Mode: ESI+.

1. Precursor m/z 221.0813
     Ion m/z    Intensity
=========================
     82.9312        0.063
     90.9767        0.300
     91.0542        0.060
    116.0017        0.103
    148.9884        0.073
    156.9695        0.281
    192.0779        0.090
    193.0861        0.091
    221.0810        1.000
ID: Losses from the precursor: CO to 193.0861. By mass alone: 91.0542 C7H7+. No confident formula. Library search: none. Observed at 4.0 min.

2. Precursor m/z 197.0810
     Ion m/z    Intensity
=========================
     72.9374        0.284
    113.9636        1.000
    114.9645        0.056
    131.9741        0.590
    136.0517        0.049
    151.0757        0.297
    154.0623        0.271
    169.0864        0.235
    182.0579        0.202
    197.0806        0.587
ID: Likely formula C10H12O4 ([M+H]+, ion C10H13O4+). Much of the strong signal is not assigned to this ion. Observed at 4.0 min.

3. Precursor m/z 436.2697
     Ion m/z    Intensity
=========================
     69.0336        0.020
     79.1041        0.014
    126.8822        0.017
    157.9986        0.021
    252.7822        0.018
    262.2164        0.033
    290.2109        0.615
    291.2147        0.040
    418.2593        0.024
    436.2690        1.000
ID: Likely formula C24H37NO6 ([M+H]+, ion C24H38NO6+). Observed at 4.0 min.
Assigned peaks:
  m/z 262.2164 C17H28NO+
  m/z 290.2109 C18H28NO2+
  m/z 436.2690 precursor

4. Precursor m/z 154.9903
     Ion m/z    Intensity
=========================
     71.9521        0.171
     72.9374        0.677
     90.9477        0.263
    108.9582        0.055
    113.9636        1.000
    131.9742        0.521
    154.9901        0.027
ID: Likely inorganic or metal-containing ion. Observed at 4.1 min.

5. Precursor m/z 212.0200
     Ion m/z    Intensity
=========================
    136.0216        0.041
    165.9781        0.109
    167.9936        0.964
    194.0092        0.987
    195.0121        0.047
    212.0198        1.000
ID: [M+H]+ of C9H9NOS2, probably 2-(1,3-benzothiazol-2-ylsulfanyl)ethanol, OCCSc1nc2ccccc2s1. Observed at 4.1 min.
Possible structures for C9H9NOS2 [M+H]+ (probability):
  2-(1,3-benzothiazol-2-ylsulfanyl)ethanol, OCCSc1nc2ccccc2s1 0.79
  other 0.21
Assigned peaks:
  m/z 136.0216 C7H6NS+ from *c1nc2ccccc2s1
  m/z 165.9781 C7H4NS2+
  m/z 167.9936 C7H6NS2+
  m/z 194.0092 C9H8NS2+
  m/z 212.0198 precursor

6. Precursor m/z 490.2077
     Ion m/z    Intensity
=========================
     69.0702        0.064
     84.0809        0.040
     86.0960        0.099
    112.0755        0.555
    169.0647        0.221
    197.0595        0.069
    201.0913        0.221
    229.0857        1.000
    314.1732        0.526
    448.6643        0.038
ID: Likely formula C25H31NO9 ([M+H]+, ion C25H32NO9+). Observed at 4.1 min.
Possible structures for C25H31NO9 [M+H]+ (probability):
  COc1cc(C=CC=CC=CC(=O)N2CCCCC2)ccc1OC1OC(C(=O)O)C(O)C(O)C1O (in silico) 0.15
  other 0.85
Assigned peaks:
  m/z 69.0702 C5H9+
  m/z 86.0960 C5H12N+
  m/z 112.0755 C6H10NO+
  m/z 169.0647 C12H9O+
  m/z 197.0595 C13H9O2+
  m/z 201.0913 C13H13O2+
  m/z 229.0857 C14H13O3+

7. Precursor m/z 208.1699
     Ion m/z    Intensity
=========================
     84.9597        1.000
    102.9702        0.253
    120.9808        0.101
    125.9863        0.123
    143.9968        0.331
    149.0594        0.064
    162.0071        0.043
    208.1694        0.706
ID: Tentative composition C13H22NO+. A better scan would help confirm this. Much of the strong signal is not assigned to this ion. Observed at 4.1 min.

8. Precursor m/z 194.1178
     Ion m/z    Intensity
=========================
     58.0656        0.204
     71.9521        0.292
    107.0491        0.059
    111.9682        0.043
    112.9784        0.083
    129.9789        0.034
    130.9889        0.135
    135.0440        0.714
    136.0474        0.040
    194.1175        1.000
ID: Likely formula C11H16NO2 ([M]+, ion C11H16NO2+). Observed at 4.1 min.
Possible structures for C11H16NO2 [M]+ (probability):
  (4-carboxyphenyl)methyl-trimethylazanium, C[N+](C)(C)Cc1ccc(C(=O)O)cc1 0.48
  (3-carboxyphenyl)methyl-trimethylazanium, C[N+](C)(C)Cc1cccc(C(=O)O)c1 0.03
  other 0.49
Assigned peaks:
  m/z 58.0656 C3H8N+
  m/z 107.0491 C7H7O+
  m/z 135.0440 C8H7O2+
  m/z 194.1175 precursor

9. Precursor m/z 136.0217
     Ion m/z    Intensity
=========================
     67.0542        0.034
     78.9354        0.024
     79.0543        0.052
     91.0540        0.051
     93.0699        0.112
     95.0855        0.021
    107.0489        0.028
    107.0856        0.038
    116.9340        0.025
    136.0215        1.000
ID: Tentative composition C7H6NS+. Observed at 4.2 min.

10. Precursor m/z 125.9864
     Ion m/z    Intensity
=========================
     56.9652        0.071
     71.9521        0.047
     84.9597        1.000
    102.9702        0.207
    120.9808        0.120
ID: Likely calcium adduct ion: CaC3H4NO2+. Observed at 4.2 min.

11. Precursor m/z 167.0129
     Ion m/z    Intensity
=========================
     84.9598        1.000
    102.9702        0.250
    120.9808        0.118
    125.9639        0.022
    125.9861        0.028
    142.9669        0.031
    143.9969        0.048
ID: Likely inorganic or metal-containing ion. Observed at 4.3 min.

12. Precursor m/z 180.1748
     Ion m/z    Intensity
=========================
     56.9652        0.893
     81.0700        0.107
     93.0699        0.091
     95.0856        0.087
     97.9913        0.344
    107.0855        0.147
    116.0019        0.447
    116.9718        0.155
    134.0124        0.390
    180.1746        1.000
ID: Ion formula C12H22N+; adduct and structure open. May be an in-source fragment. Much of the strong signal is not assigned to this ion. Observed at 4.3 min.

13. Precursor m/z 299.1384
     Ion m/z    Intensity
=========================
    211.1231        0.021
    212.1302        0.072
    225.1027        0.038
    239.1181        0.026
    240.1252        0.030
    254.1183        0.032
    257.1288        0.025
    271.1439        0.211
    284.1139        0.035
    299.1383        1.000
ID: Tentative composition C17H19N2O3+. A better scan would help confirm this. Observed at 4.3 min.
Assigned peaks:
  m/z 211.1231 C14H15N2+
  m/z 212.1302 C14H16N2+•
  m/z 225.1027 C14H13N2O+
  m/z 239.1181 C15H15N2O+
  m/z 240.1252 C15H16N2O+•
  m/z 254.1183 C16H16NO2+
  m/z 257.1288 C15H17N2O2+
  m/z 271.1439 C16H19N2O2+
  m/z 299.1383 precursor

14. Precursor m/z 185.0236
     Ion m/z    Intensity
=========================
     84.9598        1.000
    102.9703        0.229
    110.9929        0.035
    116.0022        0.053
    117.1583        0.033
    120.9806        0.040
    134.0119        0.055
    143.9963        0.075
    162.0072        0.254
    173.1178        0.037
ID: Likely calcium adduct ion: CaC5H9N2O3+. Observed at 4.3 min.

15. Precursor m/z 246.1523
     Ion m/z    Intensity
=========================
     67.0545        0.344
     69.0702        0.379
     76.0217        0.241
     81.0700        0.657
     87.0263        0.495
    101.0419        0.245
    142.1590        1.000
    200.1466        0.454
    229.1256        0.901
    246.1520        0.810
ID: [M+H]+ of C12H23NO2S, probably 2-octyl-1,3-thiazolidine-4-carboxylic acid, CCCCCCCCC1NC(C(=O)O)CS1. Observed at 4.3 min.
Possible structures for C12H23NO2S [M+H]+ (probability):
  2-octyl-1,3-thiazolidine-4-carboxylic acid, CCCCCCCCC1NC(C(=O)O)CS1 0.70
  other 0.30
Assigned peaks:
  m/z 67.0545 C5H7+
  m/z 69.0702 C5H9+
  m/z 76.0217 C2H6NS+
  m/z 81.0700 C6H9+
  m/z 87.0263 C4H7S+
  m/z 101.0419 C5H9S+
  m/z 142.1590 C9H20N+
  m/z 200.1466 C11H22NS+
  m/z 229.1256 C12H21O2S+
  m/z 246.1520 precursor

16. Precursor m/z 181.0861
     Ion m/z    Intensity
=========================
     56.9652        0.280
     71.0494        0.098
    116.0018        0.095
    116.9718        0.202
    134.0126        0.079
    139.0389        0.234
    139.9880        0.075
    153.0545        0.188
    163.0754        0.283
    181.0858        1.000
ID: Likely formula C10H12O3 ([M+H]+, ion C10H13O3+). Observed at 4.4 min.
Possible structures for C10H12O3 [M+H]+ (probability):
  1-(2,4-Dihydroxyphenyl)-1-butanone, CCCC(=O)c1ccc(O)cc1O 0.10
  other 0.90
Assigned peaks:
  m/z 71.0494 C4H7O+
  m/z 139.0389 C7H7O3+
  m/z 153.0545 C8H9O3+
  m/z 163.0754 C10H11O2+
  m/z 181.0858 precursor

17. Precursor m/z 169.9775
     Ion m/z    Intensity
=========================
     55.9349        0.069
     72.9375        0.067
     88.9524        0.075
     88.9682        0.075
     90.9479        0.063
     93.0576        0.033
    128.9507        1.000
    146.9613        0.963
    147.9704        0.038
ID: Likely inorganic or metal-containing ion. Observed at 4.4 min.

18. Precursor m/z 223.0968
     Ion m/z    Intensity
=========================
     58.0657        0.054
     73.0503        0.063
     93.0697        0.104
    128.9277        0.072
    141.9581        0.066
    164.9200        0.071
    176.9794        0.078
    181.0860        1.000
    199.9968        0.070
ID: Likely formula C12H14O4 ([M+H]+, ion C12H15O4+). Observed at 4.4 min.
Assigned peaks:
  m/z 93.0697 C7H9+
  m/z 181.0860 C10H13O3+

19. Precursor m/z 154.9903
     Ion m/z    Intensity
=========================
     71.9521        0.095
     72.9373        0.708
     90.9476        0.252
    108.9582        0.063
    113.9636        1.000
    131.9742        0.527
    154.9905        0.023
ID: Likely inorganic or metal-containing ion. Observed at 4.6 min.

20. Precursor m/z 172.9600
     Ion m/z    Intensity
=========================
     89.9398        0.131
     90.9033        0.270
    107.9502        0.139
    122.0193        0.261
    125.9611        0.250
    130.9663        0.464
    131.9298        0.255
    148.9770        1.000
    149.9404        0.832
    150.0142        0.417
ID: Likely inorganic or metal-containing ion. Observed at 4.6 min.

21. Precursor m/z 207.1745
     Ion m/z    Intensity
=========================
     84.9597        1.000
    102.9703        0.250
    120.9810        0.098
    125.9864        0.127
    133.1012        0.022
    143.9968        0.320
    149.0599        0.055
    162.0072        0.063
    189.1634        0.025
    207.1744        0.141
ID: Tentative composition C14H23O+. A better scan would help confirm this. Much of the strong signal is not assigned to this ion. Observed at 4.6 min.

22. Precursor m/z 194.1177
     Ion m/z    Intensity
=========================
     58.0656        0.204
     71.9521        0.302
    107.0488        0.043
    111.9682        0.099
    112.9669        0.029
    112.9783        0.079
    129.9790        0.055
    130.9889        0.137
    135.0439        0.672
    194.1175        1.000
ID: Likely formula C11H16NO2 ([M]+, ion C11H16NO2+). Observed at 4.6 min.
Possible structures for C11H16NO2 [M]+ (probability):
  (4-carboxyphenyl)methyl-trimethylazanium, C[N+](C)(C)Cc1ccc(C(=O)O)cc1 0.48
  (3-carboxyphenyl)methyl-trimethylazanium, C[N+](C)(C)Cc1cccc(C(=O)O)c1 0.03
  other 0.49
Assigned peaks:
  m/z 58.0656 C3H8N+
  m/z 107.0488 C7H7O+
  m/z 135.0439 C8H7O2+
  m/z 194.1175 precursor

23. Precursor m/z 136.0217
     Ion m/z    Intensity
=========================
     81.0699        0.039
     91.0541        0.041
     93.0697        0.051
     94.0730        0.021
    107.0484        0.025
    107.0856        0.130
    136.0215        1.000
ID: No confident formula. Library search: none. Observed at 4.7 min.

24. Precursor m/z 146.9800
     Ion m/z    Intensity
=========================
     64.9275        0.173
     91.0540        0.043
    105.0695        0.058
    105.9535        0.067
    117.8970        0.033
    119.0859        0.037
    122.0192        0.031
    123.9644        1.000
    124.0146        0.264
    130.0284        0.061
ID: Likely inorganic or metal-containing ion. A better scan would help confirm this. Observed at 4.7 min.

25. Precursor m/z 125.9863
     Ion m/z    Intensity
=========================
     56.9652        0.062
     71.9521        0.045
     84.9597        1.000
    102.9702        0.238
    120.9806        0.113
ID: Likely calcium adduct ion: CaC3H4NO2+. Observed at 4.7 min.

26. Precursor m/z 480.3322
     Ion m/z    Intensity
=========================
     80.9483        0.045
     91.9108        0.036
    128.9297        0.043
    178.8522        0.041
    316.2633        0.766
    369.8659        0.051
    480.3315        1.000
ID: Tentative composition C27H46NO6+. Observed at 4.8 min.
Assigned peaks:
  m/z 316.2633 C21H34NO+
  m/z 480.3315 precursor

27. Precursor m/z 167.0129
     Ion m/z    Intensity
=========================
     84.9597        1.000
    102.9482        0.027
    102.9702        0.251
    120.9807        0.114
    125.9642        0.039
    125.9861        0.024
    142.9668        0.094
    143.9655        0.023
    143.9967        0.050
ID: Likely inorganic or metal-containing ion. Observed at 4.8 min.

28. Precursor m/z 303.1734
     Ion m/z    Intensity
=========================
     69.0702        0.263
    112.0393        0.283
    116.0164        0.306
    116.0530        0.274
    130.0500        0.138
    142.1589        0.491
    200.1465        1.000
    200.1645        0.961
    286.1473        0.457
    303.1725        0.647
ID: [M+H]+ of C14H26N2O3S; probably 2-[(2-octyl-1,3-thiazolidine-4-carbonyl)amino]acetic acid, CCCCCCCCC1NC(C(=O)NCC(=O)O)CS1 or a near isomer. Observed at 4.8 min.
Possible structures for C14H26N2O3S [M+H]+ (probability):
  2-[(2-octyl-1,3-thiazolidine-4-carbonyl)amino]acetic acid, CCCCCCCCC1NC(C(=O)NCC(=O)O)CS1 0.72
  other 0.28
Assigned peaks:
  m/z 69.0702 C5H9+
  m/z 112.0393 C5H6NO2+
  m/z 116.0164 C4H6NOS+
  m/z 116.0530 C5H10NS+
  m/z 130.0500 C5H8NO3+
  m/z 142.1589 C9H20N+
  m/z 200.1465 C11H22NS+
  m/z 200.1645 C11H22NO2+
  m/z 286.1473 C14H24NO3S+
  m/z 303.1725 precursor

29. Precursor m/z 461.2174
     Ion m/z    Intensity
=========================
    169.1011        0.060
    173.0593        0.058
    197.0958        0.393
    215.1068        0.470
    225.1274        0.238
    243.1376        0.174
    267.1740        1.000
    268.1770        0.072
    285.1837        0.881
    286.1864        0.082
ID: Likely formula C25H32O8 ([M+H]+, ion C25H33O8+). Observed at 4.8 min.
Assigned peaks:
  m/z 169.1011 C13H13+
  m/z 173.0593 C11H9O2+
  m/z 197.0958 C14H13O+
  m/z 215.1068 C14H15O2+
  m/z 225.1274 C16H17O+
  m/z 243.1376 C16H19O2+
  m/z 267.1740 C19H23O+
  m/z 285.1837 C19H25O2+

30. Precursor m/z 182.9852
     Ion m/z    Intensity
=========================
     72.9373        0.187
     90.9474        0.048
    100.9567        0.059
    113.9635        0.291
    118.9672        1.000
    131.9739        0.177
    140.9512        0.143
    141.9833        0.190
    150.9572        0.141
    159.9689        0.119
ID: Likely inorganic or metal-containing ion. Observed at 4.9 min.

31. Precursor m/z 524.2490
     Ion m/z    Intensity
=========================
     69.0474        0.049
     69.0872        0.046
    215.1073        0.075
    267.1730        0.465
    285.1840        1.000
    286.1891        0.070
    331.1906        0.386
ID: Likely formula C26H34O10 ([M+NH4]+, ion C26H38NO10+). Likely class: Prenol lipids. Observed at 4.9 min.
Assigned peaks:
  m/z 215.1073 C14H15O2+
  m/z 285.1840 C19H25O2+
  m/z 331.1906 C20H27O4+

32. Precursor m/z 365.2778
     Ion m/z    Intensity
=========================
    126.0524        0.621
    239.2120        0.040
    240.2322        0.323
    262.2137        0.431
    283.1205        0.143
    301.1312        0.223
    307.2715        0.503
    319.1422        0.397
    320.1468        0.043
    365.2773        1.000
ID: [M+Na]+ of C19H38N2O3; probably Lauramidopropyl betaine, CCCCCCCCCCCC(=O)NCCC[N+](C)(C)CC(=O)[O-] or a near isomer. Observed at 4.9 min.
Possible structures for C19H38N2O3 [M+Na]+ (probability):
  Lauramidopropyl betaine, CCCCCCCCCCCC(=O)NCCC[N+](C)(C)CC(=O)[O-] 0.90
  other 0.10
Assigned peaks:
  m/z 126.0524 C4H9NNaO2+
  m/z 239.2120 C14H27N2O+
  m/z 240.2322 C15H30NO+
  m/z 262.2137 C15H29NNaO+
  m/z 307.2715 C17H36N2NaO+
  m/z 365.2773 precursor

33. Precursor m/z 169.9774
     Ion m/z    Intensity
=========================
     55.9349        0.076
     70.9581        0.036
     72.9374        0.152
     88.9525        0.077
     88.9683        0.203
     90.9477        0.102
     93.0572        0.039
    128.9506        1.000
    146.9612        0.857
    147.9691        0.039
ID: Likely inorganic or metal-containing ion. Observed at 5.0 min.

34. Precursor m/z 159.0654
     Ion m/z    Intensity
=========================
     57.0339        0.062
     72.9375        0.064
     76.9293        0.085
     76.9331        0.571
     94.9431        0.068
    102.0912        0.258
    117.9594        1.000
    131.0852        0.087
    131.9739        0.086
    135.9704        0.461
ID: Likely inorganic or metal-containing ion. Observed at 5.0 min.

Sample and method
Sample origin: Homo sapiens
Acquired on: Q Exactive
Sampling clock time: 8:05
Extract: methanol-water (4:1)
Method: C18 positive mode Q Exactive
Material: blood plasma
Clinical group: healthy baseline
Time: Visit1
Data set: ONR Primary - Human-Plasma
Keywords: GNPS, metabolomics, sleep, humans
